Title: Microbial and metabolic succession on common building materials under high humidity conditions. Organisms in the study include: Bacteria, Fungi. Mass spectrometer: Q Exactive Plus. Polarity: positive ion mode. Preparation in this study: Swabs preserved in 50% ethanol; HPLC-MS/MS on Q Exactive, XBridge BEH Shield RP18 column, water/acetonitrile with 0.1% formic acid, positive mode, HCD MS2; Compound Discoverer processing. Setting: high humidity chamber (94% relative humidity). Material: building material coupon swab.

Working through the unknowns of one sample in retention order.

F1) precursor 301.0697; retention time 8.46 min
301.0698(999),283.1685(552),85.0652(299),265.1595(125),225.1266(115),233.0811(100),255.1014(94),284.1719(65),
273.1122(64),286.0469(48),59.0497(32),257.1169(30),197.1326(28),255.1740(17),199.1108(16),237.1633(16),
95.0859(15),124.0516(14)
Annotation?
Composition C16H13O6+; not identified further. This scan alone may not settle the call.

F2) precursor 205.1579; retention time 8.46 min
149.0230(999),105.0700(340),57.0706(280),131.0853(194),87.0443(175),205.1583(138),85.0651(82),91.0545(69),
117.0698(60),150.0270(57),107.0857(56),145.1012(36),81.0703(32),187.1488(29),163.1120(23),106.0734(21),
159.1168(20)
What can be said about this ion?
Composition C14H21O+; not identified further. Much of the strong signal is not assigned to this ion.

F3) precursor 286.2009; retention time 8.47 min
177.0907(999),105.0701(890) C8H9+,233.1532(833) C15H21O2+ (2 H2O + NH3 lost),205.1582(609) C14H21O+ (CH7NO3 lost),57.0706(403) C4H9+,85.0652(372) C5H9O+,131.0853(363) C10H11+,223.1688(226) C14H23O2+ (CH5NO2 lost),
187.1477(162) C14H19+ (CH9NO4 lost),121.1010(158) C9H13+,251.1628(133) C15H23O3+ (H2O + NH3 lost),149.0596(129) C9H9O2+,69.0705(125) C5H9+,91.0546(123) C7H7+,93.0703(108) C7H9+,145.1004(96) C11H13+,
215.1434(89) C15H19O+ (H9NO3 lost),111.1171(87) C8H15+
Annotation?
Ion C15H28NO4+, likely [M+NH4]+ of C15H24O4; structure open. Likely class: Prenol lipids. (p = 1.00)
